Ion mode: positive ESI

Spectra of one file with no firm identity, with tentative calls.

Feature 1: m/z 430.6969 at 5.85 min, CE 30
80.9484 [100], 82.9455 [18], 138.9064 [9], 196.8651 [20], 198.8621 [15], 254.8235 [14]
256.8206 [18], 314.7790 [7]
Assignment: Reads as inorganic or metal-containing ion.

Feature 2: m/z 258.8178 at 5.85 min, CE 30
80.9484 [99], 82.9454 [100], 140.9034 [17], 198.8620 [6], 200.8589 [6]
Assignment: Reads as inorganic or metal-containing ion.

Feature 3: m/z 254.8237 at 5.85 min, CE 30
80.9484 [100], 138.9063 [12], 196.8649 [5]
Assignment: Reads as inorganic or metal-containing ion.

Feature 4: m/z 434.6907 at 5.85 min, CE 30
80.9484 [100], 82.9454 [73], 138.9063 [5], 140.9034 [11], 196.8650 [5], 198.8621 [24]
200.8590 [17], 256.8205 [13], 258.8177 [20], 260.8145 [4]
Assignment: Reads as inorganic or metal-containing ion.

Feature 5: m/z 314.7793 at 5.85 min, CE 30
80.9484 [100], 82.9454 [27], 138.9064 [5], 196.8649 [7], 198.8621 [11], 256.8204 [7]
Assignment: Reads as inorganic or metal-containing ion.

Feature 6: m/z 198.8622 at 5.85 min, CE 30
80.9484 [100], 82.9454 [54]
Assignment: Reads as inorganic or metal-containing ion.

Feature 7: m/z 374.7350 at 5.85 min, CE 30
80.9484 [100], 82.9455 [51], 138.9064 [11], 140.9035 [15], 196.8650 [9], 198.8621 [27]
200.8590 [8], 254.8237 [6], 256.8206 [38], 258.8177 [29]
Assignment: Reads as inorganic or metal-containing ion.

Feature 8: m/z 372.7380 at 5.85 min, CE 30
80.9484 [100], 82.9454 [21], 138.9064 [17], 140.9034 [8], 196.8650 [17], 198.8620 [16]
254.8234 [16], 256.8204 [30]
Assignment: Reads as inorganic or metal-containing ion.

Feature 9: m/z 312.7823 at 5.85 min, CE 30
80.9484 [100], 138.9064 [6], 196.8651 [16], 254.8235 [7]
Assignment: Reads as inorganic or metal-containing ion.

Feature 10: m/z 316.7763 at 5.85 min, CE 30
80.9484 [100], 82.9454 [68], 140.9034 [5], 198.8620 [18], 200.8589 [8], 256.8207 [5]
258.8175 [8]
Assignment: Reads as inorganic or metal-containing ion.

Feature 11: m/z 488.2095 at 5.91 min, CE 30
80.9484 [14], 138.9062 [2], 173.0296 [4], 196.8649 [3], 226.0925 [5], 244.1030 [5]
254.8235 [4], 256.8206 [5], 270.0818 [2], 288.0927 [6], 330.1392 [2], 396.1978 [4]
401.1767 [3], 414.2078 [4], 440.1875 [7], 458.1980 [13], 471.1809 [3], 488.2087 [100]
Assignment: Neutral losses: CH2O to 458.1980.

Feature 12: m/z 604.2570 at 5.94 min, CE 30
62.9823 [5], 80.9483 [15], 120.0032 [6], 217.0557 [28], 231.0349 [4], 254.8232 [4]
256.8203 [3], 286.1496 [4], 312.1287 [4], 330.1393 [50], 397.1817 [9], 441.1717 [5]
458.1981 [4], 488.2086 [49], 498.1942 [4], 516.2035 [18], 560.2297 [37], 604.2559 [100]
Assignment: Candidate ion formulas, none certain: C22H42N3O16+ (74% of fragment height).

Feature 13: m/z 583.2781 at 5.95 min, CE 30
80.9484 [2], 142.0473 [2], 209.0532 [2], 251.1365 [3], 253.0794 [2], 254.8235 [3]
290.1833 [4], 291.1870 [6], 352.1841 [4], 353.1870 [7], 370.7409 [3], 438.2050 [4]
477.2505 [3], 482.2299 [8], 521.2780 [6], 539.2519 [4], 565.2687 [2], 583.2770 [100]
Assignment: Ion formula C24H41N5NaO10+; adduct and structure open. The selected precursor is its M+1 isotope peak.

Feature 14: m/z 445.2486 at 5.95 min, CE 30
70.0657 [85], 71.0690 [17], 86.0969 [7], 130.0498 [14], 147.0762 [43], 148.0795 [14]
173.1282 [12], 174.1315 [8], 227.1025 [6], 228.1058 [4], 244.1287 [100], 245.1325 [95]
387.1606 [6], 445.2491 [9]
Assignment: Ion C19H34N5O7+, likely [M+H]+ of C19H33N5O7; structure open. The selected precursor is its M+1 isotope peak.

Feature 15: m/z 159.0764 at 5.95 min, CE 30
72.0449 [9] "C3H6NO+ (loss of C3H5NO2)", 81.0452 [18] "C4H5N2+ (loss of C2H6O3)", 82.0530 [8], 95.0607 [38] "C5H7N2+ (loss of CH2O2 + H2O)", 111.0554 [95] "C5H7N2O+ (loss of CH4O2)", 123.0553 [100] "C6H7N2O+ (loss of 2 H2O)"
141.0656 [98] "C6H9N2O2+ (loss of H2O)", 159.0762 [7] "C6H11N2O3+ (precursor)"
Assignment: Likely 1-(1H-imidazol-4-yl)propane-1,2,3-triol, OCC(O)C(O)c1c[nH]cn1 (C6H10N2O3, [M+H]+). Class: Azoles.
Ranked candidates for C6H10N2O3 [M+H]+: 1-(1H-imidazol-4-yl)propane-1,2,3-triol, OCC(O)C(O)c1c[nH]cn1 74% | other 26%

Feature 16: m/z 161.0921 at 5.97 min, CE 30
56.0501 [100] "C3H6N+", 73.0766 [4] "C3H9N2+ (loss of C3H4O3)", 98.0604 [7] "C5H8NO+ (loss of CH5NO2)", 101.0712 [18] "C4H9N2O+ (loss of C2H4O2)", 102.0552 [9] "C4H8NO2+ (loss of C2H5NO)", 115.0867 [20] "C5H11N2O+ (loss of CH2O2)"
143.0813 [7] "C6H11N2O2+ (loss of H2O)", 144.0653 [52] "C6H10NO3+ (loss of NH3)", 161.0917 [10] "C6H13N2O3+ (precursor)"
Assignment: Tentatively 4-Acetamido-2-aminobutanoic acid, CC(=O)NCCC(N)C(=O)O (C6H12N2O3, [M+H]+). Class: Carboxylic acids and derivatives.
Ranked candidates for C6H12N2O3 [M+H]+: 4-Acetamido-2-aminobutanoic acid, CC(=O)NCCC(N)C(=O)O 64% | 2-acetamido-4-aminobutanoic acid, CC(=O)NC(CCN)C(=O)O 8% | other 28%

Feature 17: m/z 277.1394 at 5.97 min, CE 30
69.0341 [1] "C4H5O+", 70.0657 [15] "C4H8N+", 71.0496 [1] "C4H7O+", 84.0812 [1] "C5H10N+", 97.0763 [5] "C5H9N2+", 98.0602 [1] "C5H8NO+"
115.0867 [2] "C5H11N2O+", 116.0707 [9] "C5H10NO2+", 117.0547 [4] "C5H9O3+", 143.0813 [8] "C6H11N2O2+", 162.0500 [1], 162.0758 [1] "C6H12NO4+"
259.1281 [2] "C11H19N2O5+ (loss of H2O)", 277.1389 [100] "C11H21N2O6+ (precursor)"
Assignment: Ion C11H21N2O6+, likely [M+H]+ of C11H20N2O6; structure open.
Ranked candidates for C11H20N2O6 [M+H]+: CC1=NC(C(=O)OCC(O)C(O)C(O)CO)CCN1 (in silico) 12% | other 88%

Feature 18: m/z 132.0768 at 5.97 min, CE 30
86.0605 [12], 86.0969 [23], 87.0558 [4] "C3H7N2O+ (loss of CH3NO)", 90.0554 [100] "C3H8NO2+ (loss of CH2N2)", 132.0766 [42] "C4H10N3O2+ (precursor)"
Assignment: Likely Creatine, CN(CC(=O)O)C(=N)N (C4H9N3O2, [M+H]+). Class: Carboxylic acids and derivatives.
Ranked candidates for C4H9N3O2 [M+H]+: Creatine, CN(CC(=O)O)C(=N)N 89% | other 11%

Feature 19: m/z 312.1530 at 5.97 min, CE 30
122.0213 [3] "C4H5NNaO2+", 124.0369 [2] "C4H7NNaO2+", 128.0318 [2] "C3H7NNaO3+", 142.0474 [30] "C4H9NNaO3+", 211.1052 [13] "C8H16N2NaO3+", 250.1526 [6] "C11H21N3NaO2+ (loss of CH2O3)"
268.1262 [1] "C10H19N3NaO4+ (loss of C2H4O)", 294.1420 [5] "C12H21N3NaO4+ (loss of H2O)", 312.1525 [100] "C12H23N3NaO5+ (precursor)"
Assignment: Ion C12H23N3NaO5+, likely [M+Na]+ of C12H23N3O5; structure open. Another ion of the same compound would help confirm this.

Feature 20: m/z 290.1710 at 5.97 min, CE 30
55.0549 [7] "C4H7+", 62.9824 [42], 72.0814 [100] "C4H10N+", 86.0969 [13] "C5H12N+", 104.0086 [36], 120.0656 [23] "C4H10NO3+"
130.0497 [7] "C5H8NO3+", 143.1179 [43] "C7H15N2O+", 159.9981 [34], 171.1127 [46] "C8H15N2O2+", 173.0920 [25] "C7H13N2O3+", 175.0817 [41]
177.0247 [8], 191.1026 [15] "C7H15N2O4+ (loss of C5H9NO)", 228.1084 [16], 246.1187 [13], 272.0980 [98], 272.1603 [19] "C12H22N3O4+ (loss of H2O)"
Assignment: Ion C12H24N3O5+, likely [M+H]+ of C12H23N3O5; structure open.

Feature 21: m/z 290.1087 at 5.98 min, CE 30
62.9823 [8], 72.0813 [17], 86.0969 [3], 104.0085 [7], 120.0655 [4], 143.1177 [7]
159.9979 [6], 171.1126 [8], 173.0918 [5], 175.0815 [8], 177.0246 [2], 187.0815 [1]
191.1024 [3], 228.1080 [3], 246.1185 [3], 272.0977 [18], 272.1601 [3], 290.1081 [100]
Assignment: Neutral losses: H2O to 272.0977, CO2 to 246.1185. Small ions: 120.0655 C4H10NO3+, 86.0969 C5H12N+.

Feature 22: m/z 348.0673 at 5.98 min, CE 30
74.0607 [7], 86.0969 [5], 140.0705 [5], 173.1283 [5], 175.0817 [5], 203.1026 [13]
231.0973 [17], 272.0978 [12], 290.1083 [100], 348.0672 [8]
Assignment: Small ions: 140.0705 C7H10NO2+.

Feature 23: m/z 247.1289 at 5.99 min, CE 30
55.0549 [6] "C4H7+", 72.0814 [100] "C4H10N+", 86.0969 [13] "C5H12N+", 87.1003 [11], 130.0499 [5] "C5H8NO3+", 133.0607 [5] "C4H9N2O3+"
148.0603 [31] "C5H10NO4+ (loss of C5H9NO)", 175.1188 [6], 188.0916 [6] "C8H14NO4+ (loss of C2H5NO)", 247.1279 [8] "C10H19N2O5+ (precursor)"
Assignment: Likely Val-Glu, CC(C)C(N)C(=O)NC(CCC(=O)O)C(=O)O or a close isomer (C10H18N2O5, [M+H]+). Class: Carboxylic acids and derivatives.
Ranked candidates for C10H18N2O5 [M+H]+: Val-Glu, CC(C)C(N)C(=O)NC(CCC(=O)O)C(=O)O 73% | other 27%

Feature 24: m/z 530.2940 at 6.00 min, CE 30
70.0657 [12] "C4H8N+", 72.0813 [77] "C4H10N+", 86.0969 [34] "C5H12N+", 129.1022 [19] "C6H13N2O+", 130.0498 [11] "C5H8NO3+", 133.0607 [11] "C4H9N2O3+"
147.0761 [19] "C5H11N2O3+", 157.0969 [9] "C7H13N2O2+", 171.1126 [17] "C8H15N2O2+", 185.0553 [11] "C7H9N2O4+", 202.0819 [8] "C7H12N3O4+", 226.0818 [12] "C9H12N3O4+"
227.0657 [13] "C9H11N2O5+", 244.0923 [26] "C9H14N3O5+", 261.1189 [45] "C9H17N4O5+", 384.2233 [21] "C17H30N5O5+", 513.2660 [11] "C22H37N6O8+ (loss of NH3)", 530.2922 [100] "C22H40N7O8+ (precursor)"
Assignment: [M+H]+ of C22H39N7O8; a weak lead is CCC(C)C(N)C(=O)NCC(=O)NC(C(=O)NC(CC(N)=O)C(=O)NC(CCC(N)=O)C(=O)O)C(C)C or something close to it. Class: Polypeptides.
Ranked candidates for C22H39N7O8 [M+H]+: CCC(C)C(N)C(=O)NCC(=O)NC(C(=O)NC(CC(N)=O)C(=O)NC(CCC(N)=O)C(=O)O)C(C)C 11% | CC(C)CC(N)C(=O)NCC(=O)NC(C(=O)NC(CC(N)=O)C(=O)NC(CCC(N)=O)C(=O)O)C(C)C (in silico) 3% | other 86%

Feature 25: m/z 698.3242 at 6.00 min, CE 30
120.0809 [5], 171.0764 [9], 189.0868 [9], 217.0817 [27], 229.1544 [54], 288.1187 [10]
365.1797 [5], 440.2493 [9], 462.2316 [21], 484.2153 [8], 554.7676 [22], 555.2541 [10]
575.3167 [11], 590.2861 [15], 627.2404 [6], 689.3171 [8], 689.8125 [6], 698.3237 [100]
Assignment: Small ions: 171.0764 C7H11N2O3+, 120.0809 C8H10N+.
